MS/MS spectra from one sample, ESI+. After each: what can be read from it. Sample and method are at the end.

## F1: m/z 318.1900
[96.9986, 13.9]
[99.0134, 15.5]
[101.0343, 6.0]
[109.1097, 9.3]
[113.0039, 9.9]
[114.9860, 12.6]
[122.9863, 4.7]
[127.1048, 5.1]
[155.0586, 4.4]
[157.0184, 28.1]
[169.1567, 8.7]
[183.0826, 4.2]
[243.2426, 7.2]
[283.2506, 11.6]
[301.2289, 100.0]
Composition C15H28NO6+; not identified further. This scan alone may not settle the call. Some main peaks are unassigned, so the spectrum may be mixed. Eluted at 1.9 min.

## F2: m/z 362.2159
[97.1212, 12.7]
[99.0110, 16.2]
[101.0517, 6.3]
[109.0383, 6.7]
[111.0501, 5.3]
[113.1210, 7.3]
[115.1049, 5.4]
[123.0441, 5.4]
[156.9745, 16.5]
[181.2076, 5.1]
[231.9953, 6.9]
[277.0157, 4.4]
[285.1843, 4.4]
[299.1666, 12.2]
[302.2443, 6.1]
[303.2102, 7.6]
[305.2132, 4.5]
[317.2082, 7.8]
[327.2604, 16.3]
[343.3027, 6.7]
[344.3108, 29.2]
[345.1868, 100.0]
Composition C17H32NO7+; not identified further. This scan alone may not settle the call. Some main peaks are unassigned, so the spectrum may be mixed. Eluted at 2.1 min.

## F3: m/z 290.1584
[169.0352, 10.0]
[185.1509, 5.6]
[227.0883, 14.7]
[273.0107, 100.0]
Composition C13H24NO6+; not identified further. This scan alone may not settle the call. Some main peaks are unassigned, so the spectrum may be mixed. Eluted at 2.1 min.

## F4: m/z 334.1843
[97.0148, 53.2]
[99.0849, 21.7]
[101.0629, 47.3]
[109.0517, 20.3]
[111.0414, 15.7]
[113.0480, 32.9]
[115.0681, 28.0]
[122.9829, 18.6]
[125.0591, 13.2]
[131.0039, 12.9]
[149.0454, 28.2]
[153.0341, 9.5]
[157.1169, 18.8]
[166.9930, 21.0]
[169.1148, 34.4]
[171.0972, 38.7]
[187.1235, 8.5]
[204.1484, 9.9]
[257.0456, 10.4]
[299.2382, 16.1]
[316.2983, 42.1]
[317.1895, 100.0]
Composition C15H28NO7+; not identified further. This scan alone may not settle the call. Some main peaks are unassigned, so the spectrum may be mixed. Eluted at 2.1 min.

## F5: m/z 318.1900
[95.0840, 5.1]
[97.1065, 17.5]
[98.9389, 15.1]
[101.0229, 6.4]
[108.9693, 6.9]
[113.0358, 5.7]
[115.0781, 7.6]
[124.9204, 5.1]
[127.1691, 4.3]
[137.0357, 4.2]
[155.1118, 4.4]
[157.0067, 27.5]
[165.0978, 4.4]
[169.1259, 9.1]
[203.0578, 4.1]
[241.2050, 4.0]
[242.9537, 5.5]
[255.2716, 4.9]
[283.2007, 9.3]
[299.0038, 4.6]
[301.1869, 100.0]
Composition C15H28NO6+; not identified further. This scan alone may not settle the call. Confidence 0.97. Eluted at 2.2 min.
Peak formulas, by exact mass: 101.0229: C4H5O3+

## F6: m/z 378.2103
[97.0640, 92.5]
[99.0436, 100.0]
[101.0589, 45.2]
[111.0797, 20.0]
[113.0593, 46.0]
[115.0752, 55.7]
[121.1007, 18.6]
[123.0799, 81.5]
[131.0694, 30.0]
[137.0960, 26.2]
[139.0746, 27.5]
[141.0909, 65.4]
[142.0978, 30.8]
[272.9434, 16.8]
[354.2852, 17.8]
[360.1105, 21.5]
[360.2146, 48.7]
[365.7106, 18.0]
Low-mass fragments fit 121.1007 C9H13+. Formula candidates: C17H32NO8+ (78% of fragment height). Eluted at 2.4 min.

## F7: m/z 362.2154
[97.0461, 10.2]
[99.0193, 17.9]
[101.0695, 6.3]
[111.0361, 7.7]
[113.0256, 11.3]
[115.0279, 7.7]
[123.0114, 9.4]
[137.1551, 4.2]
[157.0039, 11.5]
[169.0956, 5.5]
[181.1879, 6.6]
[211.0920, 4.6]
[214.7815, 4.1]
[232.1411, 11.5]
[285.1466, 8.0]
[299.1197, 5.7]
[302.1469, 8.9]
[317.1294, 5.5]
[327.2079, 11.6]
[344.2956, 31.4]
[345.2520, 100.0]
Tentative composition C17H32NO7+. This scan alone may not settle the call. Some main peaks are unassigned, so the spectrum may be mixed. Eluted at 2.5 min.

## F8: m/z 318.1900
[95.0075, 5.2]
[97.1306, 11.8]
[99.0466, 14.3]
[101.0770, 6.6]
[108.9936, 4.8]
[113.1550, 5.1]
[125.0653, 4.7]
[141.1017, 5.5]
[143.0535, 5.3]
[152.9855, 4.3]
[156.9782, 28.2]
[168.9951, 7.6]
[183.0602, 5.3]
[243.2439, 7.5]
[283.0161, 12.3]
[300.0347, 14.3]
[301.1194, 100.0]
Composition C15H28NO6+; not identified further. This scan alone may not settle the call. Some main peaks are unassigned, so the spectrum may be mixed. Eluted at 2.6 min.

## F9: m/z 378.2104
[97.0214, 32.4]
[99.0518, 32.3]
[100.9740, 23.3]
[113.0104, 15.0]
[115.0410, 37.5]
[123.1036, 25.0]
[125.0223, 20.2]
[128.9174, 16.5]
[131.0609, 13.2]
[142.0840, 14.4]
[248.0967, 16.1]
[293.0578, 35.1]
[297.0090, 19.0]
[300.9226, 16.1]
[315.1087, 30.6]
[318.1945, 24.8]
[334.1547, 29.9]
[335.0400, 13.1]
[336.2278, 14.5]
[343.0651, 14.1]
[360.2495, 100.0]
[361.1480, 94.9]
Tentative composition C17H32NO8+. This ion alone may not settle the call. Some main peaks are unassigned, so the spectrum may be mixed. Eluted at 2.7 min.

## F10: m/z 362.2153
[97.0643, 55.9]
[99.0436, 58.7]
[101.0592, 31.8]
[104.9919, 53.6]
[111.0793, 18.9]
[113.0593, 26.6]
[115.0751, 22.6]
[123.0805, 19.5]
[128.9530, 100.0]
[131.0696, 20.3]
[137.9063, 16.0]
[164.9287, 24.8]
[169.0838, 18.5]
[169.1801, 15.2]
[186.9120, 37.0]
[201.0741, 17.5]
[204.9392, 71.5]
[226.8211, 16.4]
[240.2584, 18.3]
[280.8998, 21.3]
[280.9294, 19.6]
Composition C17H32NO7+; not identified further. This scan alone may not settle the call. Eluted at 2.7 min.

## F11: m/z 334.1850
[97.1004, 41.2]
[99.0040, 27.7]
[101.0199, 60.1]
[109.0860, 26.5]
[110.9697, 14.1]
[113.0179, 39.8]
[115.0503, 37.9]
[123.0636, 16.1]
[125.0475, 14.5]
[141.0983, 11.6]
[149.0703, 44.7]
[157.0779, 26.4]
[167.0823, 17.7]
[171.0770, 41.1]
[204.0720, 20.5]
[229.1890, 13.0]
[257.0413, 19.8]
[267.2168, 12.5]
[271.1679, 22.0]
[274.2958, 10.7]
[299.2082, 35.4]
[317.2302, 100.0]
Tentative composition C15H28NO7+. This scan alone may not settle the call. Some main peaks are unassigned, so the spectrum may be mixed. Eluted at 2.8 min.

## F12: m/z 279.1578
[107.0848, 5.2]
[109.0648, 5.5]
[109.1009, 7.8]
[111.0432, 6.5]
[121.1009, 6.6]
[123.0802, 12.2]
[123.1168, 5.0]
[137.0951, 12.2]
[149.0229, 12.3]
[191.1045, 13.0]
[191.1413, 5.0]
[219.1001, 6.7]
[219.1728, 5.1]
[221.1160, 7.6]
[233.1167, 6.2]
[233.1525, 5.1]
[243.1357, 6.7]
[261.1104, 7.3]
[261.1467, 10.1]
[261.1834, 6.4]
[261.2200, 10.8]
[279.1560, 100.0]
Composition C16H23O4+; not identified further. Confidence 1.00. Eluted at 2.8 min.
Chance of each structure for C16H22O4 [M+H]+: Octyl hydrogen phthalate, CCCCCCCCOC(=O)c1ccccc1C(=O)O: 14% | other: 86%
Peak formulas, by exact mass: 107.0848: C8H11+ | 109.0648: C7H9O+ | 109.1009: C8H13+ | 111.0432: C6H7O2+ | 121.1009: C9H13+ | 123.0802: C8H11O+ | 123.1168: C9H15+ | 137.0951: C9H13O+ | 149.0229: C8H5O3+ | 219.1001: C13H15O3+ (C3H8O lost) | 221.1160: C13H17O3+ (C3H6O lost) | 233.1167: C14H17O3+ (C2H6O lost) | 233.1525: C15H21O2+ (CH2O2 lost) | 261.1467: C16H21O3+ (H2O lost) | 279.1560: precursor

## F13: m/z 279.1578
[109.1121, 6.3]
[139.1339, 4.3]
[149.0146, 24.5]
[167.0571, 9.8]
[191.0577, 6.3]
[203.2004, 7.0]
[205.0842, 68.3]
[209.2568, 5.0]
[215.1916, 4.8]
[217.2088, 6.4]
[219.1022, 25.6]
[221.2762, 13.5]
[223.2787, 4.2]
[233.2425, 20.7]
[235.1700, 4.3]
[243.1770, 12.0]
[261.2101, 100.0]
Composition C16H23O4+; not identified further. This scan alone may not settle the call. Some main peaks are unassigned, so the spectrum may be mixed. Eluted at 2.8 min.

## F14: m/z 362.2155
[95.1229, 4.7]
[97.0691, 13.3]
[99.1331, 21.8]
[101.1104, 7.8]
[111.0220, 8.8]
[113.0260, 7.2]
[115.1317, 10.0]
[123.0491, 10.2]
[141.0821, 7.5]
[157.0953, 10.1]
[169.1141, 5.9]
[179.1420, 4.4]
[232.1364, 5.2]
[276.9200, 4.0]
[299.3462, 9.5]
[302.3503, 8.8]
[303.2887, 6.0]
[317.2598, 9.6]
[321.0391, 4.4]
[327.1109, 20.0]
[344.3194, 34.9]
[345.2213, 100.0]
Composition C17H32NO7+; not identified further. This scan alone may not settle the call. Some main peaks are unassigned, so the spectrum may be mixed. Eluted at 2.9 min.

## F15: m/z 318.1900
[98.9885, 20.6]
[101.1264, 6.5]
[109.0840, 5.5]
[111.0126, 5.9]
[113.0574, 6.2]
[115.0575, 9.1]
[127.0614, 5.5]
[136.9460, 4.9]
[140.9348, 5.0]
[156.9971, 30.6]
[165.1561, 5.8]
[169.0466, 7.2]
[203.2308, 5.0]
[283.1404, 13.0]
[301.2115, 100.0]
Composition C15H28NO6+; not identified further. This scan alone may not settle the call. Some main peaks are unassigned, so the spectrum may be mixed. Eluted at 3.0 min.

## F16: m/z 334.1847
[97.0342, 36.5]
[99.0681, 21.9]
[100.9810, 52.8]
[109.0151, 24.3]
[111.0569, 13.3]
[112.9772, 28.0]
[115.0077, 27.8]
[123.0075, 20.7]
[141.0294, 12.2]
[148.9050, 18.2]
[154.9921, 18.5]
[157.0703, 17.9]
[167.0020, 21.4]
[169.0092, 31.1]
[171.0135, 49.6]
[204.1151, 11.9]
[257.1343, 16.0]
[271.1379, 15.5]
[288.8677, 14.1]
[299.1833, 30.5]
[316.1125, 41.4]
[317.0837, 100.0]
Composition C15H28NO7+; not identified further. This scan alone may not settle the call. Some main peaks are unassigned, so the spectrum may be mixed. Eluted at 3.0 min.

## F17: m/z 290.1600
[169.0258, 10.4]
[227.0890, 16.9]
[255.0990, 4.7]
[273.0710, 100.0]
Composition C13H24NO6+; not identified further. This scan alone may not settle the call. Some main peaks are unassigned, so the spectrum may be mixed. Eluted at 3.0 min.

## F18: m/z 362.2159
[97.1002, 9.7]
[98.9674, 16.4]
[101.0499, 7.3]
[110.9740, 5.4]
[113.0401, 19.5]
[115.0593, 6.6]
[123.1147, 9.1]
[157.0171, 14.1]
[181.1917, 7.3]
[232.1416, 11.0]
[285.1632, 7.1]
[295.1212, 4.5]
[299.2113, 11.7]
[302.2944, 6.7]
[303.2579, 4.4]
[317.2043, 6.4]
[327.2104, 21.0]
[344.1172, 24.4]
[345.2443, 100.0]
Composition C17H32NO7+; not identified further. This scan alone may not settle the call. Some main peaks are unassigned, so the spectrum may be mixed. Eluted at 3.1 min.

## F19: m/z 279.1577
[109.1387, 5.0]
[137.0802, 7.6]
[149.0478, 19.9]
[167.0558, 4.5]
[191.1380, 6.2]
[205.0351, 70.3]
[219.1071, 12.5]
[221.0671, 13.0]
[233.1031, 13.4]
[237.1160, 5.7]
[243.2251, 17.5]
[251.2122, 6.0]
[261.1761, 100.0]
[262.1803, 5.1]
Composition C16H23O4+; not identified further. This scan alone may not settle the call. Some main peaks are unassigned, so the spectrum may be mixed. Eluted at 3.1 min.

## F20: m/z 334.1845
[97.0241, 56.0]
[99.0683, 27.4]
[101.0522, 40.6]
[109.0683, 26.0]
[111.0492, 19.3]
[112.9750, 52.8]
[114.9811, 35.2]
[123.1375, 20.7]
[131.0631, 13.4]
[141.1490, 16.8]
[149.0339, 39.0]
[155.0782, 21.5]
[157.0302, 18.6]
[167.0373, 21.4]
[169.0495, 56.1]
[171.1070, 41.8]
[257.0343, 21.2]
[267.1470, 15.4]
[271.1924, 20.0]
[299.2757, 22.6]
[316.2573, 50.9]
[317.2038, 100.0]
Tentative composition C15H28NO7+. This scan alone may not settle the call. Some main peaks are unassigned, so the spectrum may be mixed. Eluted at 3.2 min.

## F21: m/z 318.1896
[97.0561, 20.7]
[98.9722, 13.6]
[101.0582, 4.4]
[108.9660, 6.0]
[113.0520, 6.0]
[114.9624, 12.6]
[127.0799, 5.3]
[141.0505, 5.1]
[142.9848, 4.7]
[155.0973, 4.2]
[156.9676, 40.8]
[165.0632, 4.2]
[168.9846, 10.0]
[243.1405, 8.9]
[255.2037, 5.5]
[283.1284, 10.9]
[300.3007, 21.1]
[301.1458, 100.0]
Composition C15H28NO6+; not identified further. This scan alone may not settle the call. Some main peaks are unassigned, so the spectrum may be mixed. Eluted at 3.2 min.

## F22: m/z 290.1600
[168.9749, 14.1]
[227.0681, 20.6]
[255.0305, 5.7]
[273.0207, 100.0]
Composition C13H24NO6+; not identified further. This scan alone may not settle the call. Some main peaks are unassigned, so the spectrum may be mixed. Eluted at 3.2 min.

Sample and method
Acquired on: LTQ Velos ETD
Run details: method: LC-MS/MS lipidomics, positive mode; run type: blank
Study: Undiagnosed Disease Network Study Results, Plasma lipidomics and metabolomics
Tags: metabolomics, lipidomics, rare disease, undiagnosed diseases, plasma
